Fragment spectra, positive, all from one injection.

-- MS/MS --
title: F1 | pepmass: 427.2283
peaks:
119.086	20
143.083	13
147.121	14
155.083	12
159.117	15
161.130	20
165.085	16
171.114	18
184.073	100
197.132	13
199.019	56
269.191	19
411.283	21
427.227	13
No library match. No formula scored well. Fragments with one fitting formula: 159.117 C12H15+, 119.086 C9H11+. Elutes at 335 s.

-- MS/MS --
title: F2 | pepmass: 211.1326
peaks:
97.032	5
109.066	4
115.038	4
119.085	3
167.070	100 [C9H11O3+ (loss of C3H8)]
168.073	11
182.095	17 [C10H14O3+•]
183.103	4
211.133	60 [C12H19O3+ precursor]
Ion formula probably C12H19O3+. The call may need more than this one scan. Elutes at 212 s.

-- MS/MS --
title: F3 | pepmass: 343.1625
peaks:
184.076	5
186.099	5
210.094	5
212.102	6
213.092	6 [C14H13O2+]
227.083	11
227.119	38 [C14H15N2O+]
228.104	6
240.090	17 [C14H12N2O2+•]
241.101	12
255.113	100 [C15H15N2O2+ (loss of C4H8O2)]
256.110	21
257.118	6
283.109	8 [C16H15N2O3+ (loss of C3H8O)]
Likely formula C19H22N2O4 ([M+H]+, ion C19H23N2O4+). Elutes at 257 s.

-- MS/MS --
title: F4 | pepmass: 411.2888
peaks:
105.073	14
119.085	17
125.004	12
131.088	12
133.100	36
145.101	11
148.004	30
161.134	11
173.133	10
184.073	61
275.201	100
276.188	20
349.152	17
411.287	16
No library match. No formula scored well. Fragments with one fitting formula: 173.133 C13H17+, 145.101 C11H13+, 119.085 C9H11+. Elutes at 415 s.

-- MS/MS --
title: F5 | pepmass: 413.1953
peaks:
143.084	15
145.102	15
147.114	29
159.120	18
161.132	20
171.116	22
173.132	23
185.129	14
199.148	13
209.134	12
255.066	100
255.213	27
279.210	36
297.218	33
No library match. No formula scored well. Fragments with one fitting formula: 173.132 C13H17+, 161.132 C12H17+, 145.102 C11H13+. Elutes at 203 s.

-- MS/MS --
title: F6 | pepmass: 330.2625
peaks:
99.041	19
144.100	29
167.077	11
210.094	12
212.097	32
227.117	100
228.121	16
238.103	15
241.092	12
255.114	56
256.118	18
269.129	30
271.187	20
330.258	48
Ion formula probably C18H36NO4+. Much of the strong signal is not assigned to this ion. Elutes at 288 s.

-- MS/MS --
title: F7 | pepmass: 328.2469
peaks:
105.056	7
111.087	8
119.087	7
144.099	49
147.082	10
147.111	15
167.143	43 [C11H19O+]
185.152	65 [C11H21O2+]
186.146	6
199.094	7
251.036	7
269.172	100 [C15H25O4+ (loss of C3H9N)]
270.175	15
328.248	56 [C18H34NO4+ precursor]
Ion formula probably C18H34NO4+. Elutes at 279 s.

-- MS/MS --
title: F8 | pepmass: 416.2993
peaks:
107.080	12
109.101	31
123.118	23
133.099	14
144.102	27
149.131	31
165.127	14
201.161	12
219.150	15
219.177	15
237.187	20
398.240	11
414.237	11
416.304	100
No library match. No formula scored well. Fragments with one fitting formula: 109.101 C8H13+. Elutes at 238 s.

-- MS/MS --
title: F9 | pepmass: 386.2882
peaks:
109.101	15 [C8H13+]
121.102	18 [C9H13+]
137.135	36
144.101	19 [C7H14NO2+]
147.119	13
161.137	13
184.072	14
185.082	14
189.163	52 [C14H21+]
207.174	51 [C14H23O+]
211.131	21 [C12H19O3+]
309.204	100 [C18H29O4+ (loss of C3H11NO)]
310.201	17
386.289	68 [C21H40NO5+ precursor]
Ion formula probably C21H40NO5+. Elutes at 258 s.

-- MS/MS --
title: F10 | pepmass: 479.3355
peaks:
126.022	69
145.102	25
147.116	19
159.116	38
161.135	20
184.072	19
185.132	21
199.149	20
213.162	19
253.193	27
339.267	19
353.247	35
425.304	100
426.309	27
Ion formula probably C28H47O6+. Elutes at 314 s.

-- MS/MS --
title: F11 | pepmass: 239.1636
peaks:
95.044	3
109.070	4
141.056	5
167.071	100 [C9H11O3+ (loss of C5H12)]
168.074	10
182.082	5
192.111	3
239.163	97 [C14H23O3+ precursor]
Ion formula probably C14H23O3+. Elutes at 312 s.
Candidates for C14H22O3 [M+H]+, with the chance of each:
  CCC(C)CCc1oc(OC)c(C)c(=O)c1C (in silico) (5%)
  1,3,5-triethoxy-2-ethylbenzene, CCOc1cc(OCC)c(CC)c(OCC)c1 (4%)
  Nipyrone B, CCC(C)CC(C)c1oc(=O)c(C)c(O)c1C (4%)
  other (87%)

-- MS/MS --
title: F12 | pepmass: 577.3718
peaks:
121.065	16 [C8H9O+]
123.081	21 [C8H11O+]
133.101	17 [C10H13+]
145.101	17 [C11H13+]
147.120	16
149.096	24 [C10H13O+]
177.129	25
184.072	20
239.177	18
257.186	23
365.317	39 [C27H41+]
383.329	100 [C27H43O+]
384.332	29
401.338	46 [C27H45O2+]
Ion formula probably C33H53O8+. Elutes at 391 s.
Candidates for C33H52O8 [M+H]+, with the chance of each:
  1-Hydroxyvitamin D3 3-glucopyranoside, C=C1C(=CC=C2CCCC3(C)C2CCC3C(C)CCCC(C)C)CC(OC2OC(C(=O)O)C(O)C(O)C2O)CC1O (18%)
  other (82%)

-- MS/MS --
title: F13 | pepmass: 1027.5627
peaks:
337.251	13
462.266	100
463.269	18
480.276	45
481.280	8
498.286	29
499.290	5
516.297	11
Ion formula probably C52H87N2O14S2+. Elutes at 221 s.

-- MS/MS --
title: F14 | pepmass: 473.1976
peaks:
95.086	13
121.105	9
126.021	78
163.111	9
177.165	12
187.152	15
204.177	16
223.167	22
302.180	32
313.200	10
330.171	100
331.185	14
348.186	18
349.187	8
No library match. No formula scored well. Fragments with one fitting formula: 95.086 C7H11+. Elutes at 206 s.

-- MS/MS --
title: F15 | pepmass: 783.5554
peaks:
95.087	3
109.102	5
126.022	63
137.133	5 [C10H17+]
184.072	100
185.077	3
249.257	6 [C18H33+]
265.248	7
392.279	31 [C23H38NO4+]
393.285	8
Ion formula probably C43H80N2O8P+. Another ion of the same compound would help confirm this. Elutes at 402 s.

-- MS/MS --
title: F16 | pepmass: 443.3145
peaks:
109.103	33
131.085	29 [C10H11+]
145.103	49
157.103	25
159.118	32
171.117	32 [C13H15+]
184.073	25
185.133	25 [C14H17+]
199.152	32
213.163	31 [C16H21+]
253.193	47 [C19H25+]
254.200	29
267.196	46 [C16H27O3+]
425.302	100 [C28H41O3+ (loss of H2O)]
Likely formula C28H46O6 ([M+H-2H2O]+, ion C28H43O4+). Elutes at 314 s.

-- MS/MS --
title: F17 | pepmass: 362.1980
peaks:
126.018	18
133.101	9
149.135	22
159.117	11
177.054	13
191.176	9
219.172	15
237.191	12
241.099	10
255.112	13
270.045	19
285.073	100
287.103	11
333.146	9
Ion formula probably C17H32NO5S+. Much of the strong signal is not assigned to this ion. Elutes at 208 s.

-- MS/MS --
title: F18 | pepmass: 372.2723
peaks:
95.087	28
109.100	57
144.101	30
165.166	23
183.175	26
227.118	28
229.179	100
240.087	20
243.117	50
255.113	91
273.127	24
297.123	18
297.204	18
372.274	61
Ion formula probably C20H38NO5+. Much of the strong signal is not assigned to this ion. Elutes at 259 s.

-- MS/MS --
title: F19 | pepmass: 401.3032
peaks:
145.101	33 [C11H13+]
159.117	25 [C12H15+]
161.132	12 [C12H17+]
171.116	12 [C13H15+]
173.133	17 [C13H17+]
199.149	16
213.162	31 [C16H21+]
227.176	28
239.178	16 [C18H23+]
254.198	16
255.210	22 [C19H27+]
301.212	12
383.293	100 [C26H39O2+ (loss of H2O)]
384.296	23
[M+H-2H2O]+ of C26H44O5; probably CCOC(=O)CCC(C)C1CCC2C3C(O)CC4CC(O)CCC4(C)C3CC(O)C12C or a near isomer. Elutes at 327 s.
Candidates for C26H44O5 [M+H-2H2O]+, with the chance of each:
  CCOC(=O)CCC(C)C1CCC2C3C(O)CC4CC(O)CCC4(C)C3CC(O)C12C (32%)
  Dihomocholic acid, CC(CCCCC(=O)O)C1CCC2C3C(O)CC4CC(O)CCC4(C)C3CC(O)C12C (3%)
  other (65%)

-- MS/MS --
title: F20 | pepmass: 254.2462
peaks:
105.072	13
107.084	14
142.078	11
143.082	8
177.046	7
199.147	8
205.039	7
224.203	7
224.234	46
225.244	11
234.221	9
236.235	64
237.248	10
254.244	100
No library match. No formula scored well. Precursor loses H2O to 236.235. Elutes at 297 s.

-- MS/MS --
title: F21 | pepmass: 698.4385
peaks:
146.981	22 [C2H5NaO4P+]
184.074	100
185.075	14
357.105	4
493.386	4
513.351	9
515.370	58
516.375	19
517.332	4
517.379	12
637.341	5
639.362	25 [C32H57NaO9P+ (loss of C3H9N)]
640.368	8
698.433	10
Ion formula probably C35H66NNaO9P+. Class: Glycerophospholipids. A better scan would help confirm this. Elutes at 411 s.

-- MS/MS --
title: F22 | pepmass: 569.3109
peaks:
104.107	5
126.024	9
159.115	4
184.072	14
453.332	59
454.339	17
471.343	100 [C28H48NaO4+ (loss of H2O4S)]
472.349	34
473.349	5
489.354	42 [C28H50NaO5+ (loss of SO3)]
490.358	12
491.361	5
516.318	5
518.332	5
Ion formula probably C28H50NaO8S+. A better scan would help confirm this. Elutes at 309 s.

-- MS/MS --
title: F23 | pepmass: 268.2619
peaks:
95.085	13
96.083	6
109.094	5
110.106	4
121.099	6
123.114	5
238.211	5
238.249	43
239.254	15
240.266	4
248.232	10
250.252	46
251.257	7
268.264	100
Likely formula C17H33NO ([M+H]+, ion C17H34NO+). Elutes at 311 s.

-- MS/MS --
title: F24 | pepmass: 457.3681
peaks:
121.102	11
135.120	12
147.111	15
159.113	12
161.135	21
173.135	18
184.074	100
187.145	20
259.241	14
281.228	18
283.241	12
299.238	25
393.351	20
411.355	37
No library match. No formula scored well. Precursor loses CH2O2 + H2O to 393.351. Fragments with one fitting formula: 147.111 C6H15N2O2+. Elutes at 413 s.

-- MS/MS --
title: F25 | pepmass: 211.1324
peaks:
95.083	3
167.071	100 [C9H11O3+ (loss of C3H8)]
168.074	12
182.095	10
183.101	3
211.133	61 [C12H19O3+ precursor]
Ion formula probably C12H19O3+. The call may need more than this one scan. Elutes at 267 s.

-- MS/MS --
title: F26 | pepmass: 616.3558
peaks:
146.984	37 [C4H4O4P+]
184.039	17 [C11H6NO2+]
184.073	61
199.022	9 [C6H8NaO6+]
341.305	8 [C21H41O3+]
411.311	14
433.213	8
433.293	100
434.291	23
441.232	10
557.224	8
557.277	26
558.302	13
616.348	9
A weak lead: PC 21:1;O, C29H56NO9P, [M+Na]+. Elutes at 376 s.

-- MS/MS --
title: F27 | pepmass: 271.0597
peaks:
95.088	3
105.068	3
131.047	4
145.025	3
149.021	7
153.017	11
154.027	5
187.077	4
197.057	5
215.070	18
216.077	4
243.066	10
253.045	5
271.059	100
The ion is C15H11O5+. Elutes at 253 s.

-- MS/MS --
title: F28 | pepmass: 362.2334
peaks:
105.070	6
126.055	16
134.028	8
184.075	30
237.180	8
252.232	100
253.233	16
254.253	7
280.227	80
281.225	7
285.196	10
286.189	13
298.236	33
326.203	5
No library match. Candidate ion formulas, none certain: C21H32NO4+ (score 0.30, explains 56%). Fragments with one fitting formula: 105.070 C8H9+. Elutes at 333 s.

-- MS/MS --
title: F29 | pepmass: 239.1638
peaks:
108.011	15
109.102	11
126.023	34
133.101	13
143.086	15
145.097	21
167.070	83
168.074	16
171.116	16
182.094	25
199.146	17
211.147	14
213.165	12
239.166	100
Ion formula probably C14H23O3+. Elutes at 250 s.

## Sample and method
Source given for the study: animalia
Acquired on: maXis
Preparation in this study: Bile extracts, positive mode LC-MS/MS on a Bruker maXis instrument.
Material: bile
Method: positive mode LC-MS/MS, maXis
Dataset: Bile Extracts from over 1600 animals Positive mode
